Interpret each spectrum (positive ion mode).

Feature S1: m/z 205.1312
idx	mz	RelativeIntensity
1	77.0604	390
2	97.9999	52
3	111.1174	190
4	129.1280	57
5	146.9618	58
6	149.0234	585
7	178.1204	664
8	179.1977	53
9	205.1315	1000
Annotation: Neutral losses: HCN to 178.1204. Ion formula C10H18N2NaO+; adduct and structure open. This scan alone may not settle the call. RT 5.7 min.

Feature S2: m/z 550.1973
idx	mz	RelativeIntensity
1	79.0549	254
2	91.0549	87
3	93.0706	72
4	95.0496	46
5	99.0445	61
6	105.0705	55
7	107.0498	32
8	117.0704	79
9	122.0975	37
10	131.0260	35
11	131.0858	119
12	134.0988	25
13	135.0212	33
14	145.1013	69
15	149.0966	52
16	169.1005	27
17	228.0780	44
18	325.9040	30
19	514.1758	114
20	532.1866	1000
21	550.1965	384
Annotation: Small ions: 145.1013 C11H13+, 131.0858 C10H11+, 117.0704 C9H9+, 99.0445 C5H7O2+, 91.0549 C7H7+. Tentative formulas, best first: C23H38NO10P2+, score 0.30. RT 5.8 min.

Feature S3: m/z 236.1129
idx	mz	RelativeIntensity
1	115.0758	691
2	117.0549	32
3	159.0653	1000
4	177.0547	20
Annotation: Tentatively triacetin, CC(=O)OCC(COC(C)=O)OC(C)=O or a related isomer (C9H14O6, [M+NH4]+). (p = 0.53). RT 5.8 min.
Possible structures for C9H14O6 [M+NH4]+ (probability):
0.43 triacetin, CC(=O)OCC(COC(C)=O)OC(C)=O
0.57 something else

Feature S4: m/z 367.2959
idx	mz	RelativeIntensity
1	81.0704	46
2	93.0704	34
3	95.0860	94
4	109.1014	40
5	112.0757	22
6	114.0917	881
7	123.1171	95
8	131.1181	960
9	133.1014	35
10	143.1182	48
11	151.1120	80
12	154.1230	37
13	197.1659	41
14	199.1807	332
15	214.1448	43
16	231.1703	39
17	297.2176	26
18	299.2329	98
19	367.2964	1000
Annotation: Neutral losses: C5H8 to 299.2329. Ion formula probably C21H39N2O3+. (p = 0.65). RT 5.8 min.

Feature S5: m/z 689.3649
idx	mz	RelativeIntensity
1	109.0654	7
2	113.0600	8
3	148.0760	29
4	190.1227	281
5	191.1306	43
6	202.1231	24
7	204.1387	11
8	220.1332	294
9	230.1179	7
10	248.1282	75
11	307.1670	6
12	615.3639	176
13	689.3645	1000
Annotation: Tentative formulas, best first: C36H53N2O11+, score 0.14. RT 5.9 min.

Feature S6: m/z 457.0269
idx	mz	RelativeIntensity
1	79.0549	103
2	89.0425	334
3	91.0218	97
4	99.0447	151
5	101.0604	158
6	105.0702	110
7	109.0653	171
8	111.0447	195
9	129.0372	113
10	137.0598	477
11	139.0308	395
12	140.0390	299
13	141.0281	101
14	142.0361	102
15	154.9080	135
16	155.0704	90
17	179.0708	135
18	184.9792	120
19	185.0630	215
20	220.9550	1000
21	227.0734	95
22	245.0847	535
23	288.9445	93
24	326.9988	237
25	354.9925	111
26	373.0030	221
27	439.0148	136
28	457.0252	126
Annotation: Small ions: 111.0447 C6H7O2+, 109.0653 C7H9O+, 105.0702 C8H9+, 101.0604 C5H9O2+, 99.0447 C5H7O2+. RT 5.9 min.

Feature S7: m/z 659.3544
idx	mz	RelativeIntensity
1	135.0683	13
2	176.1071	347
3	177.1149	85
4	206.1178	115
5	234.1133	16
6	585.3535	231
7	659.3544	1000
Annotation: Tentative formulas, best first: C35H51N2O10+, score 0.09. RT 6.1 min.

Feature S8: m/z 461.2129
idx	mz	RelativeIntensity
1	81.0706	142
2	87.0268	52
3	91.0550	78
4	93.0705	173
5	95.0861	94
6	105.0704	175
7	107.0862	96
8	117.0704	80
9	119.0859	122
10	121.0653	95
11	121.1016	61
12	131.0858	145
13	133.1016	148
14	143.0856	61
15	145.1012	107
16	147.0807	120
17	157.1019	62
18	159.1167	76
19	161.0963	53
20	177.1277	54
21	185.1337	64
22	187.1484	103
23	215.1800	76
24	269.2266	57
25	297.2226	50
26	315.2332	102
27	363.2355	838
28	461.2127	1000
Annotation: Small ions: 133.1016 C10H13+, 131.0858 C10H11+, 119.0859 C9H11+, 105.0704 C8H9+, 93.0705 C7H9+. RT 7.1 min.

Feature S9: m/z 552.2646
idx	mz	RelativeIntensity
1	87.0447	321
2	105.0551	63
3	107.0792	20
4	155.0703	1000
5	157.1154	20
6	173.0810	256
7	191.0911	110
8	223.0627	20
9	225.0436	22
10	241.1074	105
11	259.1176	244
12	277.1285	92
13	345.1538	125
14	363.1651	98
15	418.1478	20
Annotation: Likely CC(O)CC(=O)OC(C)CC(=O)OC(C)CC(=O)OC(C)CC(=O)OC(C)CC(=O)OC(C)CC(=O)O (C24H38O13, [M+NH4]+). Class: Carboxylic acids and derivatives. (p = 0.76). RT 8.1 min.
Possible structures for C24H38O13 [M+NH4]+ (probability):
0.76 CC(O)CC(=O)OC(C)CC(=O)OC(C)CC(=O)OC(C)CC(=O)OC(C)CC(=O)OC(C)CC(=O)O
0.24 something else

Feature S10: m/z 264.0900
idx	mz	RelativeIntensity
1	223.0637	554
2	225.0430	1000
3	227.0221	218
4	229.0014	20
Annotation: Reads as siloxane background ion. (p = 0.95). RT 8.1 min.

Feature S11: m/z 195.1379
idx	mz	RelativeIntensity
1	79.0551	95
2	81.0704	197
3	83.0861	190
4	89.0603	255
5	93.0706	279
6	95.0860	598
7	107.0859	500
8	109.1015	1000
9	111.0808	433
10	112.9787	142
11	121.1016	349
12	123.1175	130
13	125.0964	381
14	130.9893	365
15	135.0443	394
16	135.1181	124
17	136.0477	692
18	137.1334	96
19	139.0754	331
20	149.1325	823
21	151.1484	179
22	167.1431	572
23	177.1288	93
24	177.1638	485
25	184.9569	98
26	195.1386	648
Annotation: Neutral losses: CO to 167.1431, CO2 to 151.1484, CH2O2 to 149.1325, C4H8 to 139.0754. Peaks explained: 167.1431 C11H19O+, 149.1325 C11H17+, 111.0808 C7H11O+, 109.1015 C8H13+, 107.0859 C8H11+, 95.0860 C7H11+. C12H19O2+; most likely C12H18O2 as [M+H]+. No structure assigned. (p = 0.83). RT 8.4 min.

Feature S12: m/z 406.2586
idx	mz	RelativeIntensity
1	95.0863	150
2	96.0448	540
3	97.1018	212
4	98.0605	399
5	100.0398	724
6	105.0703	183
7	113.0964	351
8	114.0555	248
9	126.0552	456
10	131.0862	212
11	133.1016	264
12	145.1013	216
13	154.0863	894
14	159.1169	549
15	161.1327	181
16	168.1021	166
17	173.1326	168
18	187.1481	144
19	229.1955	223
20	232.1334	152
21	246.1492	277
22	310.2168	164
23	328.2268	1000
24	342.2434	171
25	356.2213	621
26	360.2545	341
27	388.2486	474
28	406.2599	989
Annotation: Neutral losses: H2O to 388.2486, CH2O2 to 360.2545, CH2O2 + H2O to 342.2434. Ion formula C23H36NO5+; adduct and structure open. (p = 0.98). RT 8.4 min.

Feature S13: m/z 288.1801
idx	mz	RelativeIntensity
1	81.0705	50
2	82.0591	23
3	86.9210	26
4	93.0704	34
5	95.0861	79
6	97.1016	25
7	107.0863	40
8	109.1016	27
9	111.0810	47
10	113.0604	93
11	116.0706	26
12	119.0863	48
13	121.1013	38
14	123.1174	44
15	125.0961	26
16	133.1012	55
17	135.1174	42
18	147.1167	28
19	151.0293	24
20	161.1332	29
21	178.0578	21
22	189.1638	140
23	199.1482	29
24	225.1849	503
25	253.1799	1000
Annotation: Ion formula probably C14H26NO5+. This scan alone may not settle the call. Some main peaks are unassigned, so the spectrum may be mixed. RT 8.5 min.

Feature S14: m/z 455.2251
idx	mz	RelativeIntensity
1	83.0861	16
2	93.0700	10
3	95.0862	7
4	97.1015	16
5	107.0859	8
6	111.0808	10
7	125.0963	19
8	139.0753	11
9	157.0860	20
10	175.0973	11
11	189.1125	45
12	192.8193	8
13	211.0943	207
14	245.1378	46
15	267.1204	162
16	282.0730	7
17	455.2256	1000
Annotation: Ion formula probably C21H36NaO9+. RT 8.6 min.

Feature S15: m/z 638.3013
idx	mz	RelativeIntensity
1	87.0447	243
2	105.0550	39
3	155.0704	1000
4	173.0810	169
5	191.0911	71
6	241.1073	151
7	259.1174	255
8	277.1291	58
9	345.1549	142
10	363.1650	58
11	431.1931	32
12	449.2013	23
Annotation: Likely CC(O)CC(=O)OC(C)CC(=O)OC(C)CC(=O)OC(C)CC(=O)OC(C)CC(=O)OC(C)CC(=O)OC(C)CC(=O)O (C28H44O15, [M+NH4]+). Class: Carboxylic acids and derivatives. (p = 0.75). RT 8.8 min.
Possible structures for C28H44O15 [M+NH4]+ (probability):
0.75 CC(O)CC(=O)OC(C)CC(=O)OC(C)CC(=O)OC(C)CC(=O)OC(C)CC(=O)OC(C)CC(=O)OC(C)CC(=O)O
0.25 something else

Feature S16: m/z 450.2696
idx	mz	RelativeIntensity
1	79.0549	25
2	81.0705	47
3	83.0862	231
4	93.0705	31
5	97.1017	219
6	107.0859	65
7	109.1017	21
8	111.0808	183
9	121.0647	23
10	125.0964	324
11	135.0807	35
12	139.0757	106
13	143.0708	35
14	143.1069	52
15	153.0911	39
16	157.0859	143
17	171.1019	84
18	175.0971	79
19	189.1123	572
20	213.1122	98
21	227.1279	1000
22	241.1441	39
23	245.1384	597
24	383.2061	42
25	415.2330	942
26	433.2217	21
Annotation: Neutral losses: H2O + NH3 to 415.2330. C21H40NO9+; most likely C21H36O9 as [M+NH4]+. No structure assigned. This scan alone may not settle the call. (p = 0.92). RT 8.8 min.

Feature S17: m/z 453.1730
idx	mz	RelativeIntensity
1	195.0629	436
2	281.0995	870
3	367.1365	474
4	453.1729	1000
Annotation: Fragment formulas: 367.1365 C16H24NaO8+, 281.0995 C12H18NaO6+, 195.0629 C8H12NaO4+. Tentatively CC1CC(=O)OC(C)CC(=O)OC(C)CC(=O)OC(C)CC(=O)OC(C)CC(=O)O1 or a related isomer (C20H30O10, [M+Na]+). Class: Carboxylic acids and derivatives. (p = 0.50). RT 9.0 min.
Possible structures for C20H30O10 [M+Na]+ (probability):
0.32 CC1CC(=O)OC(C)CC(=O)OC(C)CC(=O)OC(C)CC(=O)OC(C)CC(=O)O1
0.04 CCC1OC(=O)C(CC)OC(=O)C(CC)OC(=O)C(CC)OC(=O)C(CC)OC1=O
0.64 something else

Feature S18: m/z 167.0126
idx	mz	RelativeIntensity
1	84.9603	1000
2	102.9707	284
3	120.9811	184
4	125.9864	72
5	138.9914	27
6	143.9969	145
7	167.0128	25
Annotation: Reads as inorganic or metal-containing ion. (p = 0.80). RT 9.0 min.

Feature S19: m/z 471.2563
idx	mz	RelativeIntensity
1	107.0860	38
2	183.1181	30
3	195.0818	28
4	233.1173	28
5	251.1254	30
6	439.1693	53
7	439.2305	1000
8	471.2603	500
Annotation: Neutral losses: CH4O to 439.2305. Ion formula probably C22H40NaO9+. (p = 0.52). RT 9.0 min.

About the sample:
Source given for the study: environmental samples
Instrument: Q Exactive
Setting: surface seawater, pier
Material: seawater dissolved organic matter
Method: acidic mobile phase
Data set: 2D-DOM I
Repository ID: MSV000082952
